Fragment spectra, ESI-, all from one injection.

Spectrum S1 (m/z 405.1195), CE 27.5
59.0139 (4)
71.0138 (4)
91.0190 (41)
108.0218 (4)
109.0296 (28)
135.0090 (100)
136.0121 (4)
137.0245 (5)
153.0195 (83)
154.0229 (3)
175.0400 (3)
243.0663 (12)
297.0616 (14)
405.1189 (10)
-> Neutral losses: C6H10O5 to 243.0663. Tentatively O=C(OCc1ccccc1)c1ccc(OC2OC(CO)C(O)C(O)C2O)cc1O or a related isomer (C20H22O9, [M-H]-). (p = 0.52).
Candidates for C20H22O9 [M-H]-, with the chance of each: 30% O=C(OCc1ccccc1)c1c(O)cccc1OC1OC(CO)C(O)C(O)C1O; 3% O=C(OCc1ccccc1)c1ccc(OC2OC(CO)C(O)C(O)C2O)cc1O; 3% trichocarpin, O=C(OCc1ccccc1)c1cc(O)ccc1OC1OC(CO)C(O)C(O)C1O; 64% not listed

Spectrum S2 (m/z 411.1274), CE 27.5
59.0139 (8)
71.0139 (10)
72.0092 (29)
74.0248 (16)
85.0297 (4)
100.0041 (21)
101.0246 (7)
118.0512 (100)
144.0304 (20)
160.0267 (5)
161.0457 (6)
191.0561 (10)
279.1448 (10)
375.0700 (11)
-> Likely N6-Threonylcarbamoyladenosine, CC(O)C(NC(=O)Nc1ncnc2c1ncn2C1OC(CO)C(O)C1O)C(=O)O (C15H20N6O8, [M-H]-). (p = 0.82).
Candidates for C15H20N6O8 [M-H]-, with the chance of each: 82% N6-Threonylcarbamoyladenosine, CC(O)C(NC(=O)Nc1ncnc2c1ncn2C1OC(CO)C(O)C1O)C(=O)O; 18% not listed

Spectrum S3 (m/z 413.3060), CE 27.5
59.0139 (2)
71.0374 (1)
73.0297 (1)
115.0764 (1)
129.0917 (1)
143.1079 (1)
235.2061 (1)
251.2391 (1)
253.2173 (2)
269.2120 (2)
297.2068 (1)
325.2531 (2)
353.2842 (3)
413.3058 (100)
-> Ion formula probably C27H41O3-.

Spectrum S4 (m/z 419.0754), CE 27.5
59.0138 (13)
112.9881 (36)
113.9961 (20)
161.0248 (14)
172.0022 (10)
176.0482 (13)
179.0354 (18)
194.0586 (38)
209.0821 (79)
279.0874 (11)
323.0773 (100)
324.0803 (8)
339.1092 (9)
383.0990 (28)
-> Neutral losses: HCl to 383.0990. By mass alone: 59.0138 C2H3O2-. Ranked ion formulas (unconfirmed): C16H20O11P-, score 0.41. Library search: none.

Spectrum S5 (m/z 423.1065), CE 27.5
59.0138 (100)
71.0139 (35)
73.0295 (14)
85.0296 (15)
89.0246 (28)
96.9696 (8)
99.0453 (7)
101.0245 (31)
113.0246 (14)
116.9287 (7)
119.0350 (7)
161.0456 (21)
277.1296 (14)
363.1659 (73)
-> By mass alone: 161.0456 C6H9O5-, 101.0245 C4H5O3-, 89.0246 C3H5O3-, 71.0139 C3H3O2-, 59.0138 C2H3O2-. Possible markers: 161.0456 (hexose fragment), 89.0246 (lactate). No confident formula. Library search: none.

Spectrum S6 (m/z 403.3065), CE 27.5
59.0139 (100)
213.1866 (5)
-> Ion formula probably C22H43O6-. (p = 0.68).

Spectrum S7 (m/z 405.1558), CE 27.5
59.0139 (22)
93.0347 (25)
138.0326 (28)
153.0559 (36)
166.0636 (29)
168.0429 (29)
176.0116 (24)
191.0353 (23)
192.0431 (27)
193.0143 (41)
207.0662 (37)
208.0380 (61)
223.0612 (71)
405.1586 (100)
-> Tentatively COc1cc(CCCO)ccc1OC(CO)C(=O)c1cc(OC)c(O)c(OC)c1 or a related isomer (C21H26O8, [M-H]-). (p = 0.51).
Candidates for C21H26O8 [M-H]-, with the chance of each: 24% COc1cc(CCCO)ccc1OC(CO)C(=O)c1cc(OC)c(O)c(OC)c1; 76% not listed

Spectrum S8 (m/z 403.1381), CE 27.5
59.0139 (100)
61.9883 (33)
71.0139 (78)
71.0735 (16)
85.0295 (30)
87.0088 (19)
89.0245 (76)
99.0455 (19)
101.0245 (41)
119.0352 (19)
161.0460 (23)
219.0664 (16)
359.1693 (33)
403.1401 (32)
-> By mass alone: 101.0245 C4H5O3-, 89.0245 C3H5O3-, 85.0295 C4H5O2-, 71.0139 C3H3O2-, 59.0139 C2H3O2-. Possible markers: 89.0245 (lactate). No confident formula. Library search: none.

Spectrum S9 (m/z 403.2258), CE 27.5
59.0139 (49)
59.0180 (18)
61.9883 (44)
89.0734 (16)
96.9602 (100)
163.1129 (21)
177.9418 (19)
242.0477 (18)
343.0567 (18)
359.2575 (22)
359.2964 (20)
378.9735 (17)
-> By mass alone: 163.1129 C11H15O-, 59.0139 C2H3O2-. No confident formula. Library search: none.

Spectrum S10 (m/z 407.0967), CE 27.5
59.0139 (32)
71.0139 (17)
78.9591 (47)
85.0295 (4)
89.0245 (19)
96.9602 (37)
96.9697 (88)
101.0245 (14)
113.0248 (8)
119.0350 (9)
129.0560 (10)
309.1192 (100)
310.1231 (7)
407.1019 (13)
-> Neutral losses: H3PO4 to 309.1192. By mass alone: 129.0560 C6H9O3-, 101.0245 C4H5O3-, 89.0245 C3H5O3-, 71.0139 C3H3O2-, 59.0139 C2H3O2-. Possible markers: 89.0245 (lactate). Ranked ion formulas (unconfirmed): C12H24O13P-, score 0.53. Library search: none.

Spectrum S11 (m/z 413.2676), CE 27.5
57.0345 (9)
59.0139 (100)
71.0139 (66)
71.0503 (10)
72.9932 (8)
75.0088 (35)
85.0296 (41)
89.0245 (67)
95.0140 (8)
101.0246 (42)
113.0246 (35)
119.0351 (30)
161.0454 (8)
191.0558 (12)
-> By mass alone: 101.0246 C4H5O3-, 89.0245 C3H5O3-, 85.0296 C4H5O2-, 71.0139 C3H3O2-, 59.0139 C2H3O2-. Possible markers: 89.0245 (lactate). Ranked ion formulas (unconfirmed): C19H42O7P-, score 0.66. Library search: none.

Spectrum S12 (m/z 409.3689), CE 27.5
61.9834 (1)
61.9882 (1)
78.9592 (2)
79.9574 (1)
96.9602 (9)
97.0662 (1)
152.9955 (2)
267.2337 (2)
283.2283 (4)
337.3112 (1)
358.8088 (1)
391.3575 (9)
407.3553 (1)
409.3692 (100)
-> The ion is C26H49O3-.

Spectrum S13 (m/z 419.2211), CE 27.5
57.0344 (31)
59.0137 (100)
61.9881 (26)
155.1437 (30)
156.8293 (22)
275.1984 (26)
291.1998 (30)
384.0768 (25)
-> By mass alone: 59.0137 C2H3O2-, 57.0344 C3H5O-. Ranked ion formulas (unconfirmed): C19H35N2O6S-, score 0.17. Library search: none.

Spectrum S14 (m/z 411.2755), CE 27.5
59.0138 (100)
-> Ion C23H39O6-, likely [M-H]- of C23H40O6; structure open. (p = 0.79).

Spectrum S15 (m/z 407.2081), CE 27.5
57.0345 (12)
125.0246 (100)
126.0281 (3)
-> Ion formula probably C22H31O7-. (p = 0.78).

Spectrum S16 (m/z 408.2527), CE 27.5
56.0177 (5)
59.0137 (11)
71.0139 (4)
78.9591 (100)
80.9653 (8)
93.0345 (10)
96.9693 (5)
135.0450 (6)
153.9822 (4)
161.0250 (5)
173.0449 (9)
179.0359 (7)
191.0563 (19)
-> By mass alone: 93.0345 C6H5O-, 59.0137 C2H3O2-. Ranked ion formulas (unconfirmed): C19H39NO6P-, score 0.36. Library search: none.

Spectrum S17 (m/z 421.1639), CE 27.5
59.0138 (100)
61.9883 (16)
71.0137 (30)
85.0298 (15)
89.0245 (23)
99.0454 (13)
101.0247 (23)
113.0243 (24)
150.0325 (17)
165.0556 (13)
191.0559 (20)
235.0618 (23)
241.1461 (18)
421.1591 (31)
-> By mass alone: 113.0243 C5H5O3-, 101.0247 C4H5O3-, 89.0245 C3H5O3-, 71.0137 C3H3O2-, 59.0138 C2H3O2-. Possible markers: 113.0243 (hexuronic acid or hexose fragment), 89.0245 (lactate). No confident formula. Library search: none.

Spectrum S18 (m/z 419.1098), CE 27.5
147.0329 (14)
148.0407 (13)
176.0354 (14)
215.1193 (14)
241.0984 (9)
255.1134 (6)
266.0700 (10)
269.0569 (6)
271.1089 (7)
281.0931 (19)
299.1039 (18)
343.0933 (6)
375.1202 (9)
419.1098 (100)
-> Neutral losses: CO2 to 375.1202. Ion C19H19N2O9-, likely [M-H]- of C19H20N2O9; structure open. (p = 0.76).

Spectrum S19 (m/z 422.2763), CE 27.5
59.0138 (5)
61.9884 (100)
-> Ranked ion formulas (unconfirmed): C20H40NO8-, score 0.81. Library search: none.

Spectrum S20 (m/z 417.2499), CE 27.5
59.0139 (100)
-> Ion C21H37O8-, likely [M-H]- of C21H38O8; structure open. (p = 0.73).

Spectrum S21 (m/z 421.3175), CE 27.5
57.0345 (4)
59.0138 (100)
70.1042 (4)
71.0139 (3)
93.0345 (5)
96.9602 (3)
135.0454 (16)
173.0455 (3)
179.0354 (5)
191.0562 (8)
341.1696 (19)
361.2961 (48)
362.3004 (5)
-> Neutral losses: C2H4O2 to 361.2961. Ion formula probably C22H45O7-. (p = 0.54).

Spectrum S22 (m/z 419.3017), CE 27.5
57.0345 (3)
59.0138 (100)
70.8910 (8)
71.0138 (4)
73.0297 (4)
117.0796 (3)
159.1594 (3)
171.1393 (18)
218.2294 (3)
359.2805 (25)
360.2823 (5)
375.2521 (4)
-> Neutral losses: C2H4O2 to 359.2805. By mass alone: 171.1393 C10H19O2-, 59.0138 C2H3O2-. Ranked ion formulas (unconfirmed): C22H43O7-, score 0.85. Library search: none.

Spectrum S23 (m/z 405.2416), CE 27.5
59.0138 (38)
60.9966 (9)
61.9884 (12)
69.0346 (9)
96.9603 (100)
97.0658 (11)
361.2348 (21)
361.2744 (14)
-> By mass alone: 97.0658 C6H9O-, 69.0346 C4H5O-, 59.0138 C2H3O2-. No confident formula. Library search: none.

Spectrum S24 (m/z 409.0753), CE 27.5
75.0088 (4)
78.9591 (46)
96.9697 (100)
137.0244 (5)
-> Likely inorganic or metal-containing ion. (p = 0.80).

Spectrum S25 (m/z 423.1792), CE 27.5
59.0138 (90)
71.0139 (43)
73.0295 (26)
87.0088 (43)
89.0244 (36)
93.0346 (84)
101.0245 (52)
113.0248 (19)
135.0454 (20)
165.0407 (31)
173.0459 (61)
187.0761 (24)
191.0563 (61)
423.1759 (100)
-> By mass alone: 173.0459 C7H9O5-, 101.0245 C4H5O3-, 93.0346 C6H5O-, 87.0088 C3H3O3-, 59.0138 C2H3O2-. Possible markers: 93.0346 (phenolate). Ranked ion formulas (unconfirmed): C18H32O9P-, score 0.86. If right, neutral C18H33O9P, [M-H]-. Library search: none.

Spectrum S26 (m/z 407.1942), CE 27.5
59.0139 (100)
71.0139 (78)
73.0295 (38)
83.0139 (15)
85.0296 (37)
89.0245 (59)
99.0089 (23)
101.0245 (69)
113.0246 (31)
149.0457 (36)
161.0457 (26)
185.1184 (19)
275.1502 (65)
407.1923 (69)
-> Tentatively CCC=CCCOC1OC(COC2OC(C)C(O)C(O)C2O)C(O)C(O)C1O or a related isomer (C18H32O10, [M-H]-). (p = 0.51).
Candidates for C18H32O10 [M-H]-, with the chance of each: 43% CCC=CCCOC1OC(COC2OC(C)C(O)C(O)C2O)C(O)C(O)C1O; 57% not listed

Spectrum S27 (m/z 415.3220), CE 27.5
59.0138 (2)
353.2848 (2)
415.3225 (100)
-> Ion formula probably C27H43O3-. (p = 0.81).

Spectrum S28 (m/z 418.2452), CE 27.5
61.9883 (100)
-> Ranked ion formulas (unconfirmed): C20H36NO8-, score 0.79. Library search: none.

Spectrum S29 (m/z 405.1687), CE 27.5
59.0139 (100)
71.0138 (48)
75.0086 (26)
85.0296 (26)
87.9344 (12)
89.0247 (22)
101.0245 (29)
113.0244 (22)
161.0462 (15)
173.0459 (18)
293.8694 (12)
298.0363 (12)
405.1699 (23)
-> By mass alone: 101.0245 C4H5O3-, 85.0296 C4H5O2-, 75.0086 C2H3O3-, 71.0138 C3H3O2-, 59.0139 C2H3O2-. Ranked ion formulas (unconfirmed): C18H30O8P-, score 0.78. If right, neutral C18H31O8P, [M-H]-. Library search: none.

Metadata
Species named by the depositors: Ilex latifolia
MS platform: Q Exactive
Study: Reference metabolome of Ilex latifolia, several tissues, redundant spectra removed
